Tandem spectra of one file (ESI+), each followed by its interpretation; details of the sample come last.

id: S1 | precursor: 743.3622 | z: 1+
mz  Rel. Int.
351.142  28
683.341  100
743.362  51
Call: Likely Cucurbitacin B 2-O-beta-D-glucoside, CC(=O)OC(C)(C)C=CC(=O)C(C)(O)C1C(O)CC2(C)C3CC=C4C(CC(OC5OC(CO)C(O)C(O)C5O)C(=O)C4(C)C)C3(C)C(=O)CC12C or a close isomer (C38H56O13, [M+Na]+). Likely class: Steroids and steroid derivatives. Estimated probability 0.87. It comes off at 221 s.
Peaks:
743.362 precursor
683.341 C36H52NaO11+ (C2H4O2 lost)
351.142 C16H24NaO7+
Chance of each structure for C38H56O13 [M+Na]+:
0.49 Cucurbitacin B 2-O-beta-D-glucoside, CC(=O)OC(C)(C)C=CC(=O)C(C)(O)C1C(O)CC2(C)C3CC=C4C(CC(OC5OC(CO)C(O)C(O)C5O)C(=O)C4(C)C)C3(C)C(=O)CC12C
0.05 CC(=O)OC(C)(C)C=CC(=O)C(C)(O)C1C(OC2OC(CO)C(O)C(O)C2O)CC2(C)C3CC=C4C(CC(O)C(=O)C4(C)C)C3(C)C(=O)CC12C
0.05 CC(=O)OC(C)(C)C=CC(=O)C(C)(O)C1C(O)CC2(C)C3CC=C4C(CC5OC6OC(CO)C(O)C(O)C6OC5(O)C4(C)C)C3(C)C(=O)CC12C
0.41 not listed

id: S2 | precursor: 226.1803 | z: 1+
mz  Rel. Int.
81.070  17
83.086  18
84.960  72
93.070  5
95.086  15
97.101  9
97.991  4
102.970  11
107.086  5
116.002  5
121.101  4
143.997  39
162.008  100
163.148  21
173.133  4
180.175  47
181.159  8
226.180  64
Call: Tentative composition C13H24NO2+. Some main peaks are unassigned, so the spectrum may be mixed. It comes off at 223 s.

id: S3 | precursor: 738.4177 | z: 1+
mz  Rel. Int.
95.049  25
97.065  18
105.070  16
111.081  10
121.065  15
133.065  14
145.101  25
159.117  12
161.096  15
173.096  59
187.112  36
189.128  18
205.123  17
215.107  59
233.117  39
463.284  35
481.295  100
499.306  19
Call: Fragments with one fitting formula: 159.117 C12H15+, 145.101 C11H13+, 121.065 C8H9O+, 111.081 C7H11O+, 105.070 C8H9+, 97.065 C6H9O+, 95.049 C6H7O+. Candidate ion formulas, none certain: C35H65NO13P+ (100% of fragment height). It comes off at 223 s.

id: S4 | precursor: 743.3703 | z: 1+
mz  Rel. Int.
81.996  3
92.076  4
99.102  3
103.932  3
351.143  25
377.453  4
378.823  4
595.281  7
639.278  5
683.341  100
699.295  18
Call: Tentative composition C36H56NO15+. What was isolated is the M+1 isotope of that ion. It comes off at 224 s.

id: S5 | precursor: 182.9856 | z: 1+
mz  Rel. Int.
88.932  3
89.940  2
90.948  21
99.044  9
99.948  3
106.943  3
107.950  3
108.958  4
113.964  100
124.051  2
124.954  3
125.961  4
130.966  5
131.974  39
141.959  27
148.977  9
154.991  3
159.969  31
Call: Reads as inorganic or metal-containing ion. Estimated probability 0.80. It comes off at 266 s.

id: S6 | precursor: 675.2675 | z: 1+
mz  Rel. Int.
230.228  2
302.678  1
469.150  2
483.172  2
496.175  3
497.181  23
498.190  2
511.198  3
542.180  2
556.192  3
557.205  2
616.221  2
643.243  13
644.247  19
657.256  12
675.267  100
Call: Mass differences fit H2O to 657.256, CH4O to 643.243. Candidate ion formulas, none certain: C32H40FN4O11+ (96% of fragment height); C35H39N4O10+ (92% of fragment height); C38H40N2NaO8+ (92% of fragment height). The first would be C32H39FN4O11 as [M+H]+. Under C32H40FN4O11+: peaks explained: 657.256 C32H38FN4O10+, 643.243 C31H36FN4O10+, 616.221 C31H35FNO11+, 230.228 C14H29FN+. It comes off at 279 s.

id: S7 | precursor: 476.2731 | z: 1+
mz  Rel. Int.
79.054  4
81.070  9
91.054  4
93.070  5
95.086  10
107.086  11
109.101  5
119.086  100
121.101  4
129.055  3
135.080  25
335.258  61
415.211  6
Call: Fragments with one fitting formula: 135.080 C9H11O+, 119.086 C9H11+, 109.101 C8H13+, 107.086 C8H11+, 95.086 C7H11+, 93.070 C7H9+, 81.070 C6H9+. Candidate ion formulas, none certain: C23H39N3NaO6+ (100% of fragment height). It comes off at 289 s.

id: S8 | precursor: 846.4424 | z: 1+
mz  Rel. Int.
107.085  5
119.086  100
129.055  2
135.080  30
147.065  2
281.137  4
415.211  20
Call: Fragments with one fitting formula: 135.080 C9H11O+, 119.086 C9H11+, 107.085 C8H11+. It comes off at 290 s.

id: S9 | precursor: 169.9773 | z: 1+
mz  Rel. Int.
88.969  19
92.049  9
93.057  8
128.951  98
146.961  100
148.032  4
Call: Reads as inorganic or metal-containing ion. Estimated probability 0.80. It comes off at 297 s.

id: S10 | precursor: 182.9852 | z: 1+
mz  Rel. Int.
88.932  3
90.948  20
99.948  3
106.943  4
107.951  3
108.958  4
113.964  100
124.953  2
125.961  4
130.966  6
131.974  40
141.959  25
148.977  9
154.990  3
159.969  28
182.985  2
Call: Reads as inorganic or metal-containing ion. Estimated probability 0.80. It comes off at 298 s.

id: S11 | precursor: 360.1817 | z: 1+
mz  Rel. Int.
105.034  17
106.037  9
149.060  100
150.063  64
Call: Tentative composition C20H26NO5+. Estimated probability 0.53. It comes off at 299 s.
Peaks:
149.060 C9H9O2+
105.034 C7H5O+

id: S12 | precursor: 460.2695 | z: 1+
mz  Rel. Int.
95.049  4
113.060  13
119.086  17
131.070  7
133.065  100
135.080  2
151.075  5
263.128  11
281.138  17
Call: Tentative composition C26H38NO6+. Estimated probability 0.84. It comes off at 301 s.
Peaks:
281.138 C15H21O5+
263.128 C15H19O4+
151.075 C9H11O2+
133.065 C9H9O+
131.070 C6H11O3+
119.086 C9H11+
113.060 C6H9O2+

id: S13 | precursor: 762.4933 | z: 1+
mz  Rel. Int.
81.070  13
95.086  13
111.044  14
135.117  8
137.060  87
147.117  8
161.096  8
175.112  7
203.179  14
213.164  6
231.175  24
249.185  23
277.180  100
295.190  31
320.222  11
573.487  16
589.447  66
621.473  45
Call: Mass differences fit C2H8NO4P to 621.473. Fragments with one fitting formula: 147.117 C11H15+, 135.117 C10H15+, 111.044 C6H7O2+, 95.086 C7H11+, 81.070 C6H9+. It comes off at 302 s.

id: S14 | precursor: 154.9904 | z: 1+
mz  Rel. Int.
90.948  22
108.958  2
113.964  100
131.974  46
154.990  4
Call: Reads as inorganic or metal-containing ion. Estimated probability 0.80. It comes off at 305 s.

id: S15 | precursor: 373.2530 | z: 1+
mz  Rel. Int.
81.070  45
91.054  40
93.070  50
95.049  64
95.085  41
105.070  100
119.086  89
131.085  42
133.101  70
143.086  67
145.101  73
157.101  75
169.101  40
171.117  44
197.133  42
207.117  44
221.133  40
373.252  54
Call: Tentative composition C27H33O+. Another ion of the same compound would help confirm this. Estimated probability 0.80. It comes off at 308 s.
Peaks:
373.252 precursor
221.133 C17H17+
207.117 C16H15+
197.133 C15H17+
171.117 C13H15+
169.101 C13H13+
157.101 C12H13+
145.101 C11H13+
143.086 C11H11+
133.101 C10H13+
131.085 C10H11+
119.086 C9H11+
105.070 C8H9+
95.085 C7H11+
95.049 C6H7O+
93.070 C7H9+
91.054 C7H7+
81.070 C6H9+

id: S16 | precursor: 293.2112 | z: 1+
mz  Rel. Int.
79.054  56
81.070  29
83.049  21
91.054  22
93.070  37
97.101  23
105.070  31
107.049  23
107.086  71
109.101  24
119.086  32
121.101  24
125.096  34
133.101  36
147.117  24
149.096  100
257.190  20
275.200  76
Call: A weak lead: FA 18:4;O, C18H28O3, [M+H]+. Estimated probability 0.54. It comes off at 308 s.
Peaks:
275.200 C18H27O2+ (H2O lost)
257.190 C18H25O+ (2 H2O lost)
149.096 C10H13O+
147.117 C11H15+
133.101 C10H13+
125.096 C8H13O+
121.101 C9H13+
119.086 C9H11+
109.101 C8H13+
107.086 C8H11+
107.049 C7H7O+
105.070 C8H9+
97.101 C7H13+
93.070 C7H9+
91.054 C7H7+
83.049 C5H7O+
81.070 C6H9+
79.054 C6H7+

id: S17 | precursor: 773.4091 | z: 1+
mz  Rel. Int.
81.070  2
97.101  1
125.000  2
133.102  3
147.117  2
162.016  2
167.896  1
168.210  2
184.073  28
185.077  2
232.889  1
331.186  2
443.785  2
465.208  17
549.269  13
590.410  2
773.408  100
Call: Fragments with one fitting formula: 147.117 C11H15+, 133.102 C10H13+, 81.070 C6H9+. It comes off at 310 s.

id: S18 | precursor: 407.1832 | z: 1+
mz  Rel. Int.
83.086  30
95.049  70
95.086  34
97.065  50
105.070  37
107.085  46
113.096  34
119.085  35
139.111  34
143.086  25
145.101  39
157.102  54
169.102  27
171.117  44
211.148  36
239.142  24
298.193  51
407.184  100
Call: Fragments with one fitting formula: 171.117 C13H15+, 157.102 C12H13+, 145.101 C11H13+, 143.086 C11H11+, 119.085 C9H11+, 113.096 C7H13O+, 107.085 C8H11+, 105.070 C8H9+, 97.065 C6H9O+, 95.086 C7H11+, 95.049 C6H7O+, 83.086 C6H11+. Candidate ion formulas, none certain: C23H28NaO5+ (96% of fragment height). It comes off at 312 s.

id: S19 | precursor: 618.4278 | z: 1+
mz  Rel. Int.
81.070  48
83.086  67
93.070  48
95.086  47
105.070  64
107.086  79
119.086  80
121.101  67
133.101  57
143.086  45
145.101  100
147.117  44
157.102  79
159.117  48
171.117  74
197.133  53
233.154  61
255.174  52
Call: Fragments with one fitting formula: 171.117 C13H15+, 159.117 C12H15+, 157.102 C12H13+, 147.117 C11H15+, 145.101 C11H13+, 143.086 C11H11+, 133.101 C10H13+, 121.101 C9H13+, 119.086 C9H11+, 107.086 C8H11+, 105.070 C8H9+, 95.086 C7H11+, 93.070 C7H9+, 83.086 C6H11+, 81.070 C6H9+. Candidate ion formulas, none certain: C38H56N3O4+ (100% of fragment height). It comes off at 312 s.

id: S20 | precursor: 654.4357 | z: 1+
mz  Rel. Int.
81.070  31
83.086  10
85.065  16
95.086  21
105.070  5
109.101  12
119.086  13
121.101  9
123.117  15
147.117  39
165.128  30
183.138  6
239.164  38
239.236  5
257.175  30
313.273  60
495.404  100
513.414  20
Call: Mass differences fit C2H8NO4P to 513.414. Candidate ion formulas, none certain: C32H65NO10P+ (100% of fragment height); C39H60NO7+ (100% of fragment height). Under C32H65NO10P+: assigned ions: 513.414 C30H57O6+, 495.404 C30H55O5+, 313.273 C19H37O3+, 257.175 C14H25O4+, 239.236 C16H31O+, 239.164 C14H23O3+, 183.138 C11H19O2+, 165.128 C11H17O+, 147.117 C11H15+, 123.117 C9H15+, 121.101 C9H13+, 119.086 C9H11+, 109.101 C8H13+, 105.070 C8H9+, 95.086 C7H11+, 85.065 C5H9O+, 83.086 C6H11+, 81.070 C6H9+. It comes off at 314 s.

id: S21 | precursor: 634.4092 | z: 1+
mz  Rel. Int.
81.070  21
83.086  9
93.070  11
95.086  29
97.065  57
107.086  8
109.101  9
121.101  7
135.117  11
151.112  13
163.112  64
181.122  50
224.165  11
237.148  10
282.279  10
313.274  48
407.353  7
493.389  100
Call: Tentative composition C32H61NO9P+. It comes off at 317 s.
Peaks:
493.389 C30H53O5+
407.353 C26H47O3+
313.274 C19H37O3+
282.279 C18H36NO+
237.148 C14H21O3+
224.165 C13H22NO2+
181.122 C11H17O2+
163.112 C11H15O+
151.112 C10H15O+
135.117 C10H15+
121.101 C9H13+
109.101 C8H13+
107.086 C8H11+
97.065 C6H9O+
95.086 C7H11+
93.070 C7H9+
83.086 C6H11+
81.070 C6H9+

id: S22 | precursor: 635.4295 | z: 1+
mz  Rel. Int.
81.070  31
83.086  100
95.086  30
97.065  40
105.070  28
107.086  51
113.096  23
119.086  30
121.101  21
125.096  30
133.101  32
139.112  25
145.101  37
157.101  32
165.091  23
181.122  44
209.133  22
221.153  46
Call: Fragments with one fitting formula: 157.101 C12H13+, 145.101 C11H13+, 139.112 C9H15O+, 133.101 C10H13+, 125.096 C8H13O+, 121.101 C9H13+, 119.086 C9H11+, 113.096 C7H13O+, 107.086 C8H11+, 105.070 C8H9+, 97.065 C6H9O+, 95.086 C7H11+, 83.086 C6H11+, 81.070 C6H9+. Candidate ion formulas, none certain: C33H64O9P+ (100% of fragment height); C40H59O6+ (100% of fragment height). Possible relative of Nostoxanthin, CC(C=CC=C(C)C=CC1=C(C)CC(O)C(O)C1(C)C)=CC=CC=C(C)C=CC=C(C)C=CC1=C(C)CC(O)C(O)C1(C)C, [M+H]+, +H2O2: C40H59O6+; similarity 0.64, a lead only. It comes off at 317 s.

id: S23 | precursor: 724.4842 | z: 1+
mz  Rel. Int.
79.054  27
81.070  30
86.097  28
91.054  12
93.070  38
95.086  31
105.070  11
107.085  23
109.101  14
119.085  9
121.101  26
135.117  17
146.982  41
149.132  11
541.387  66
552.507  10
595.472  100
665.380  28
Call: Fragments with one fitting formula: 149.132 C11H17+, 135.117 C10H15+, 121.101 C9H13+, 119.085 C9H11+, 109.101 C8H13+, 107.085 C8H11+, 105.070 C8H9+, 95.086 C7H11+, 93.070 C7H9+, 91.054 C7H7+, 86.097 C5H12N+, 81.070 C6H9+, 79.054 C6H7+. Often a marker: 86.097 (leucine or isoleucine immonium); isomers are possible. It comes off at 318 s.

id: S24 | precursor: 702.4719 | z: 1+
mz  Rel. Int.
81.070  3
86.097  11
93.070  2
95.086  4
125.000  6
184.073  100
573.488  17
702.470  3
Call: Candidate ion formulas, none certain: C37H69NO9P+ (100% of fragment height). Under C37H69NO9P+: fragment formulas: 184.073 C5H15NO4P+, 125.000 C2H6O4P+, 86.097 C5H12N+. It comes off at 319 s.

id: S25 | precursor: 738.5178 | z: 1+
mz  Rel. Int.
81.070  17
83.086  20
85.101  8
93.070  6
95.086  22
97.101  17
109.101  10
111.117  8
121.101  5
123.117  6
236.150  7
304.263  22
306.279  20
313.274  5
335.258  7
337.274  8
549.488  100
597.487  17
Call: Fragments with one fitting formula: 123.117 C9H15+, 121.101 C9H13+, 111.117 C8H15+, 109.101 C8H13+, 97.101 C7H13+, 95.086 C7H11+, 93.070 C7H9+, 85.101 C6H13+, 83.086 C6H11+, 81.070 C6H9+. Candidate ion formulas, none certain: C41H72NO10+ (97% of fragment height). It comes off at 320 s.

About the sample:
Organism or sample type: Cucumis melo
Mass spectrometer: Q Exactive
This injection: material: leaf 3; treatment: Bacillus FZB42
Study: bacterized plants
Accession: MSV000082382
